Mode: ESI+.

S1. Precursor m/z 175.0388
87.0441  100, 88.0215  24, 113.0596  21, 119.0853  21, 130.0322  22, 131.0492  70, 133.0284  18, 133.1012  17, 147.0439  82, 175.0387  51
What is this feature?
The ion is C10H7O3+. tR 0.2 min.

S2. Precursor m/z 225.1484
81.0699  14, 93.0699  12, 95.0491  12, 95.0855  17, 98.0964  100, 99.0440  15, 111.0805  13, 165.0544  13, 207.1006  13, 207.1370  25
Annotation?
The ion is C13H21O3+. tR 0.7 min.

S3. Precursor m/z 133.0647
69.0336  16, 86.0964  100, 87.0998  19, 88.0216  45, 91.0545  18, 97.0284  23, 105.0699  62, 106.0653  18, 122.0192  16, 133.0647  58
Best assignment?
Neutral losses: CO to 105.0699, C2H2O to 91.0545. Small ions: 105.0699 C8H9+, 91.0545 C7H7+, 86.0964 C5H12N+. Commonly read as 91.0545 (benzyl or tropylium), 86.0964 (leucine or isoleucine immonium), though other structures fit. tR 1.6 min.

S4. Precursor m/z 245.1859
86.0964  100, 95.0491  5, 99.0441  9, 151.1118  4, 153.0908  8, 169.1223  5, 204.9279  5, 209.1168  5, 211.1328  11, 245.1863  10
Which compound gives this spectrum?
[M+H]+ of C12H24N2O3; a weak lead is Leucylleucine, CC(C)CC(N)C(=O)NC(CC(C)C)C(=O)O or something close to it. Class: Carboxylic acids and derivatives. (p = 0.61). tR 2.2 min.
Fragment ions: 245.1863 precursor; 169.1223 C10H17O2+ loss of C2H8N2O; 153.0908 C9H13O2+ loss of C3H12N2O; 151.1118 C10H15O+ loss of C2H10N2O2; 99.0441 C5H7O2+; 95.0491 C6H7O+; 86.0964 C5H12N+
Possible structures for C12H24N2O3 [M+H]+ (probability): H-Leu-Ile-OH, CCC(C)C(NC(=O)C(N)CC(C)C)C(=O)O: 0.06; Leucylleucine, CC(C)CC(N)C(=O)NC(CC(C)C)C(=O)O: 0.05; not listed: 0.89

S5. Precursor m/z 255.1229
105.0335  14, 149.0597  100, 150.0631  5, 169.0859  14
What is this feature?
[M+H]+ of C13H18O5; best candidate, uncertain: 2-[2-(2-hydroxyethoxy)ethoxy]ethyl benzoate, O=C(OCCOCCOCCO)c1ccccc1. Class: Benzene and substituted derivatives. (p = 0.62). tR 3.8 min.
Fragment ions: 169.0859 C9H13O3+ loss of C4H6O2; 149.0597 C9H9O2+; 105.0335 C7H5O+
Possible structures for C13H18O5 [M+H]+ (probability): 2-[2-(2-hydroxyethoxy)ethoxy]ethyl benzoate, O=C(OCCOCCOCCO)c1ccccc1: 0.62; not listed: 0.38

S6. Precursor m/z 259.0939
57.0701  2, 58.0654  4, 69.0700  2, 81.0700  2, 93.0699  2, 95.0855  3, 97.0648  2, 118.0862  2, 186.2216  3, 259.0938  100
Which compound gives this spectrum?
Tentative composition C13H16NaO4+. This spectrum alone may not be enough to confirm it. (p = 0.68). tR 4.7 min.
Fragment ions: 259.0938 precursor; 97.0648 C6H9O+; 95.0855 C7H11+; 93.0699 C7H9+; 81.0700 C6H9+; 69.0700 C5H9+; 57.0701 C4H9+

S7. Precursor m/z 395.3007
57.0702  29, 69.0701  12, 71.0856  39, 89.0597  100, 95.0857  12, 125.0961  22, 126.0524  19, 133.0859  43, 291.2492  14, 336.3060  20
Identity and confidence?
Tentative composition C20H43O7+. This ion alone may not settle the call. (p = 0.60). tR 5.7 min.
Fragment ions: 133.0859 C6H13O3+; 125.0961 C8H13O+; 95.0857 C7H11+; 89.0597 C4H9O2+; 71.0856 C5H11+; 69.0701 C5H9+; 57.0702 C4H9+

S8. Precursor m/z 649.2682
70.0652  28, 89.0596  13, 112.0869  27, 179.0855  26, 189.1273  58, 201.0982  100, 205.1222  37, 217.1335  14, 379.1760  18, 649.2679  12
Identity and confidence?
Ion C34H41N4O7S+, likely [M+H]+ of C34H40N4O7S; structure open. (p = 0.83). tR 6.3 min.
Fragment ions: 649.2679 precursor; 217.1335 C13H17N2O+; 205.1222 C13H17O2+; 201.0982 C7H13N4O3+; 189.1273 C13H17O+; 112.0869 C5H10N3+; 70.0652 C4H8N+
Possible structures for C34H40N4O7S [M+H]+ (probability): Cc1c(C)c(S(=O)(=O)NC(=N)NCCCC(NC(=O)OCC2c3ccccc3-c3ccccc32)C(=O)O)c(C)c2c1OC(C)(C)C2: 0.30; Cc1c(C)c(S(=O)(=O)NC(N)=NCCCN(CC(=O)O)C(=O)OCC2c3ccccc3-c3ccccc32)c(C)c2c1OC(C)(C)C2: 0.13; Cc1c(C)c(S(=O)(=O)NNC=NCCCN(CC(=O)O)C(=O)OCC2c3ccccc3-c3ccccc32)c(C)c2c1OC(C)(C)C2: 0.06; not listed: 0.51

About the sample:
Source given for the study: built environment
Mass spectrometer: Q Exactive
Setting: research building
Extract: 50% ethanol
Surface location: floor_lab
Material: linoleum surface swab
Method: C18 positive ESI Q Exactive Plus
Data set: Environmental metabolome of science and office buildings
Tags: built environment
